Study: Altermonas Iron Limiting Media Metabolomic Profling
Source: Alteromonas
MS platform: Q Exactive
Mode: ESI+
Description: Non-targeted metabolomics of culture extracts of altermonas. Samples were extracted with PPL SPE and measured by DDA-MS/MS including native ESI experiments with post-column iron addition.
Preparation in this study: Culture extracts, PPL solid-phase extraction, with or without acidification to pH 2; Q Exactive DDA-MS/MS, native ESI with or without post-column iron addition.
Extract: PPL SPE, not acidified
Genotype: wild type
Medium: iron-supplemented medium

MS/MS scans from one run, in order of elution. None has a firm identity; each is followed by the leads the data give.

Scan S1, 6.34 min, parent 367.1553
strong (>30%): 105.0703 [C8H9+] 105.0340 [C7H5O+]
medium (5-30%): 303.1380 [C21H19O2+ loss of CH2O2 + H2O] 285.1275 [C21H17O+ loss of CH6O4] 211.0755 [C14H11O2+ loss of C8H12O3] 183.0806 [C13H11O+ loss of C9H12O4] 174.1278 155.0856 [C12H11+] 91.0548 [C7H7+]
weak (<5%): 349.1437 [C22H21O4+ loss of H2O]
-> Ion formula probably C22H23O5+. Confidence 0.56.

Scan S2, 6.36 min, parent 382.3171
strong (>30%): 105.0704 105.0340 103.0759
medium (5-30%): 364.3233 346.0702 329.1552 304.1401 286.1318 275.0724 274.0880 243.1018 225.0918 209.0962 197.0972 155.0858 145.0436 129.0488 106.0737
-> Small ions: 155.0858 C12H11+, 105.0704 C8H9+, 103.0759 C5H11O2+.

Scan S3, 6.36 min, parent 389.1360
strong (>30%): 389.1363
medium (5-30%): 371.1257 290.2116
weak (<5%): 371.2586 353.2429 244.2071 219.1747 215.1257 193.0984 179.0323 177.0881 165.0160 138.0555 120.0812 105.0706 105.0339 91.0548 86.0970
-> Mass differences fit H2O to 371.1257. Small ions: 138.0555 C7H8NO2+, 120.0812 C8H10N+, 105.0706 C8H9+, 91.0548 C7H7+, 86.0970 C5H12N+. Often a marker: 91.0548 (benzyl or tropylium); isomers are possible.

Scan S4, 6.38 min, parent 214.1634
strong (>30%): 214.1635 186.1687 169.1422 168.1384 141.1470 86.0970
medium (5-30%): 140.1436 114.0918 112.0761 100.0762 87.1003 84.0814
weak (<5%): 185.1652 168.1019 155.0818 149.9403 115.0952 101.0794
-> Mass differences fit CO to 186.1687, CH3NO to 169.1422. Small ions: 140.1436 C9H18N+, 86.0970 C5H12N+, 84.0814 C5H10N+. Often a marker: 86.0970 (leucine or isoleucine immonium), 84.0814 (lysine or pipecolate immonium); isomers are possible.

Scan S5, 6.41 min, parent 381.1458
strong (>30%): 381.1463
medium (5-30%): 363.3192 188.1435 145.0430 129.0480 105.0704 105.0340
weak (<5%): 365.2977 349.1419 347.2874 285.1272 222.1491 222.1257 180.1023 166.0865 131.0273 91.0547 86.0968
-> Composition C24H22NaO3+; not identified further. Another ion of the same compound would help confirm this.

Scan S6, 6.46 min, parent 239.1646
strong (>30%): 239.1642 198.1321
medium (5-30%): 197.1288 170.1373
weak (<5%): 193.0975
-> Ion formula probably C14H23O3+. The call may need more than this one scan. Some main peaks are unassigned, so the spectrum may be mixed.

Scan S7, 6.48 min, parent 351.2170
strong (>30%): 185.1538 [C11H21O2+ loss of C9H10O3] 167.0704 [C9H11O3+ loss of C11H20O2]
medium (5-30%): 225.1124 [C12H17O4+ loss of C8H14O] 155.0705 [C8H11O3+ loss of C12H20O2]
-> Ion C20H31O5+, likely [M+H]+ of C20H30O5; structure open. Confidence 0.73.

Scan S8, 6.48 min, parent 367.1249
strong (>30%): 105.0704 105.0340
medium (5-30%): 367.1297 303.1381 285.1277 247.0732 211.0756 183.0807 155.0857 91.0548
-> Formula candidates: C18H24ClN2O2S+ 0.27. Small ions: 155.0857 C12H11+, 105.0704 C8H9+, 91.0548 C7H7+.

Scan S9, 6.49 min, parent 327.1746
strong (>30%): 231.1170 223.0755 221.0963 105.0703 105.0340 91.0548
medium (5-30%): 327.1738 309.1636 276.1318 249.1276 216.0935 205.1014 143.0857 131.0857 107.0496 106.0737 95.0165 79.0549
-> Formula candidates: C24H23O+ 0.77; C16H27N2O3S+ 0.22. Assuming C24H23O+: main product ions: 309.1636 C24H21+, 249.1276 C18H17O+, 231.1170 C18H15+, 221.0963 C16H13O+, 205.1014 C16H13+, 143.0857 C11H11+, 131.0857 C10H11+, 107.0496 C7H7O+, 105.0703 C8H9+, 105.0340 C7H5O+, 91.0548 C7H7+, 79.0549 C6H7+. Mass differences fit H2O to 309.1636.

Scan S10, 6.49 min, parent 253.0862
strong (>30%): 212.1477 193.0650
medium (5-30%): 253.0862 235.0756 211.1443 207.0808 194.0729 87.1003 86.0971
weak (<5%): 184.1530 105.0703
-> Mass differences fit CH2O2 to 207.0808, C2H4O2 to 193.0650. Small ions: 86.0971 C5H12N+. Often a marker: 86.0971 (leucine or isoleucine immonium); isomers are possible.

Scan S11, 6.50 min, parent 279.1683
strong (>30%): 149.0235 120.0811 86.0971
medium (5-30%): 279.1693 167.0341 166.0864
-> Formula candidates: C13H24N2NaO3+ 0.11. Small ions: 86.0971 C5H12N+. Often a marker: 86.0971 (leucine or isoleucine immonium); isomers are possible.

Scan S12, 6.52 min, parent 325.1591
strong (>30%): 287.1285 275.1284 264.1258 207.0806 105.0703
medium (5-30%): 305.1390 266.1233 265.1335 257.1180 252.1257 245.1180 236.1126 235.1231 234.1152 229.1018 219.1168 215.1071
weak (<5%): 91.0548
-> Composition C24H21O+; not identified further. This scan alone may not settle the call. Some main peaks are unassigned, so the spectrum may be mixed.

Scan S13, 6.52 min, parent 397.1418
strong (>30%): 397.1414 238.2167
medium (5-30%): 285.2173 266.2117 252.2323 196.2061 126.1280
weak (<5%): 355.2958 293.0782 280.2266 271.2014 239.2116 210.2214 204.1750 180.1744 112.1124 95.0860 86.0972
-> Small ions: 126.1280 C8H16N+, 112.1124 C7H14N+, 86.0972 C5H12N+.

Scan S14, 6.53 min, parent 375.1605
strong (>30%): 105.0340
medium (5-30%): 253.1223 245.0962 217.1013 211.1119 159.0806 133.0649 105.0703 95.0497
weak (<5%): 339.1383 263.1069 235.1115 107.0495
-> Formula candidates: C24H23O4+ 0.50. Small ions: 105.0703 C8H9+, 95.0497 C6H7O+.

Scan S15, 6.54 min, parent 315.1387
strong (>30%): 297.1275 [C22H17O+ loss of H2O]
medium (5-30%): 315.1373 [C22H19O2+ (precursor)] 219.0806 [C16H11O+ loss of C6H8O] 210.0677 [C14H10O2+•] 209.0601 [C14H9O2+ loss of C8H10] 195.0807 [C14H11O+ loss of C8H8O] 187.1118 177.0881 121.0651 [C8H9O+ loss of C14H10O] 105.0703 [C8H9+] 105.0340 [C7H5O+] 103.0548 [C8H7+] 91.0548 [C7H7+]
weak (<5%): 209.0960 [C15H13O+ loss of C7H6O] 195.1016 191.0851 [C15H11+ loss of C7H8O2]
-> Ion C22H19O2+, likely [M+H]+ of C22H18O2; structure open. Confidence 0.76.

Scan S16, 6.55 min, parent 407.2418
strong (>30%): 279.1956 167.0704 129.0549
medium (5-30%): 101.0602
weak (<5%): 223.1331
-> Small ions: 129.0549 C6H9O3+, 101.0602 C5H9O2+.

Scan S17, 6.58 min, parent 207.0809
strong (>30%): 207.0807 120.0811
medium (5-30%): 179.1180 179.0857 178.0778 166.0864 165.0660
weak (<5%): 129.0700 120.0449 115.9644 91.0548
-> Mass differences fit CO to 179.0857. Small ions: 129.0700 C10H9+.

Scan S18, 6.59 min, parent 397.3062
strong (>30%): 397.3065 [C22H41N2O4+ (precursor)] 271.2018 [C14H27N2O3+ loss of C8H14O] 252.2324 [C16H30NO+ loss of C6H11NO3] 238.2167 [C15H28NO+ loss of C7H13NO3] 225.1963 [C13H25N2O+ loss of C9H16O3] 126.1280 [C8H16N+] 112.1125 [C7H14N+]
medium (5-30%): 280.2275 [C17H30NO2+ loss of C5H11NO2] 266.2115 [C16H28NO2+ loss of C6H13NO2] 255.1710 [C13H23N2O3+ loss of C9H18O] 109.1015 [C8H13+]
weak (<5%): 86.0971 [C5H12N+]
-> Ion C22H41N2O4+, likely [M+H]+ of C22H40N2O4; structure open. Confidence 0.79.

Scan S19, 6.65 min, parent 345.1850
strong (>30%): 131.0856 [C10H11+]
medium (5-30%): 251.1430 [C18H19O+ loss of C6H6O] 233.1324 [C18H17+ loss of C6H8O2] 223.1118 [C16H15O+ loss of C8H10O] 209.0962 [C15H13O+ loss of C9H12O] 193.1012 [C15H13+ loss of C9H12O2] 147.0805 [C10H11O+ loss of C14H14O] 145.0648 [C10H9O+] 133.0649 [C9H9O+] 129.0701 [C10H9+] 117.0702 [C9H9+] 107.0495 [C7H7O+] 105.0703 [C8H9+] 105.0339 [C7H5O+] 91.0548 [C7H7+]
-> Ion formula probably C24H25O2+. Confidence 0.84.

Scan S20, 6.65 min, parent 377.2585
strong (>30%): 159.1170 [C12H15+]
medium (5-30%): 336.1657 317.2265 [C24H29+ loss of CH4N2O] 257.1173 219.1493 [C13H19N2O+ loss of C12H14] 131.0858 [C10H11+]
weak (<5%): 232.2073 [C16H26N+ loss of C9H7NO]
-> Ion formula probably C25H33N2O+. Confidence 0.65.
Possible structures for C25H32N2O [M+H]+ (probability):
- 1,3-bis[2-(3-prop-1-en-2-ylphenyl)propan-2-yl]urea, C=C(C)c1cccc(C(C)(C)NC(=O)NC(C)(C)c2cccc(C(=C)C)c2)c1 39%
- something else 61%

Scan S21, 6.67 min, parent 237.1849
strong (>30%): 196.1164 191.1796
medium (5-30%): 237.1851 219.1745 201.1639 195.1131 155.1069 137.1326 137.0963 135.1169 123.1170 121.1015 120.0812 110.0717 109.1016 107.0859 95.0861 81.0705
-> Ion C15H25O2+, likely [M+H]+ of C15H24O2; structure open.

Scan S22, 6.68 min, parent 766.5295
strong (>30%): 133.0861 [C6H13O3+] 89.0603 [C4H9O2+]
medium (5-30%): 766.5253 [C39H76NO13+ (precursor)] 749.4976 291.2317 [C19H31O2+] 247.2057 [C17H27O+] 177.1127 [C8H17O4+] 175.0970 [C8H15O4+] 165.0916 [C10H13O2+] 149.0964 [C10H13O+] 147.0807 [C10H11O+] 135.0808 [C9H11O+] 131.0703 [C6H11O3+] 121.0652 [C8H9O+] 87.0446 [C4H7O2+] 85.1018 [C6H13+]
weak (<5%): 335.2580 [C21H35O3+] 273.2209 [C19H29O+]
-> Tentatively CCCCCCCCCc1ccc(OCCOCCOCCOCCOCCOCCOCCOCCOCCOCCOCCOCCO)cc1 or a related isomer (C39H72O13, [M+NH4]+). Confidence 0.52.
Possible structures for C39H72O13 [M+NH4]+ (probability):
- CCCCCCCCCc1ccc(OCCOCCOCCOCCOCCOCCOCCOCCOCCOCCOCCOCCO)cc1 33%
- CCCCCCC(C)(C)c1ccc(OCCOCCOCCOCCOCCOCCOCCOCCOCCOCCOCCOCCO)cc1 4%
- something else 63%

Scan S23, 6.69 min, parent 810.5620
strong (>30%): 291.2320 [C19H31O2+] 133.0861 [C6H13O3+] 89.0603 [C4H9O2+] 87.0446 [C4H7O2+]
medium (5-30%): 247.2048 [C17H27O+] 177.1125 [C8H17O4+] 175.0967 [C8H15O4+] 165.0916 [C10H13O2+] 149.0960 [C10H13O+] 147.0809 [C10H11O+] 131.0706 [C6H11O3+] 121.0651 [C8H9O+] 85.1018 [C6H13+]
weak (<5%): 365.9893 177.1260 135.0806 [C9H11O+]
-> Tentatively CCCCCCCCCc1ccc(OCCOCCOCCOCCOCCOCCOCCOCCOCCOCCOCCOCCOCCO)cc1 or a related isomer (C41H76O14, [M+NH4]+). Confidence 0.52.
Possible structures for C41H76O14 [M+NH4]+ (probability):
- CCCCCCCCCc1ccc(OCCOCCOCCOCCOCCOCCOCCOCCOCCOCCOCCOCCOCCO)cc1 23%
- CCCCCCC(C)(C)c1ccc(OCCOCCOCCOCCOCCOCCOCCOCCOCCOCCOCCOCCOCCO)cc1 5%
- CCC(C)CCC(CC)c1ccc(OCCOCCOCCOCCOCCOCCOCCOCCOCCOCCOCCOCCOCCO)cc1 5%
- CCCCCC(C)(CC)c1ccc(OCCOCCOCCOCCOCCOCCOCCOCCOCCOCCOCCOCCOCCO)cc1 3%
- something else 64%

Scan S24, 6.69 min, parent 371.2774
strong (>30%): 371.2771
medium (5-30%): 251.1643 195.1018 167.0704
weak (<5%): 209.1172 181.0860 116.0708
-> Composition C19H40NaO5+; not identified further. Another ion of the same compound would help confirm this.

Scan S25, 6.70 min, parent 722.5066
strong (>30%): 291.2320 [C19H31O2+] 133.0862 [C6H13O3+] 89.0603 [C4H9O2+]
medium (5-30%): 722.5031 [C37H72NO12+ (precursor)] 705.4773 [C37H69O12+ loss of NH3] 247.2057 [C17H27O+] 177.1125 [C8H17O4+] 165.0909 [C10H13O2+] 149.0958 [C10H13O+] 147.0806 [C10H11O+] 131.0705 [C6H11O3+] 121.0651 [C8H9O+] 87.0447 [C4H7O2+] 85.1019 [C6H13+]
weak (<5%): 191.1065 [C12H15O2+] 175.0965 [C8H15O4+] 163.1120 [C11H15O+]
-> Tentatively CCCCCCCCCc1ccc(OCCOCCOCCOCCOCCOCCOCCOCCOCCOCCOCCO)cc1 or a related isomer (C37H68O12, [M+NH4]+). Likely class: Phenol ethers. Confidence 0.52.
Possible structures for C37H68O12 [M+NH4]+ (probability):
- CCCCCCCCCc1ccc(OCCOCCOCCOCCOCCOCCOCCOCCOCCOCCOCCO)cc1 37%
- CCCCCCC(C)(C)c1ccc(OCCOCCOCCOCCOCCOCCOCCOCCOCCOCCOCCO)cc1 11%
- CCC(C)CCC(CC)c1ccc(OCCOCCOCCOCCOCCOCCOCCOCCOCCOCCOCCO)cc1 6%
- something else 46%
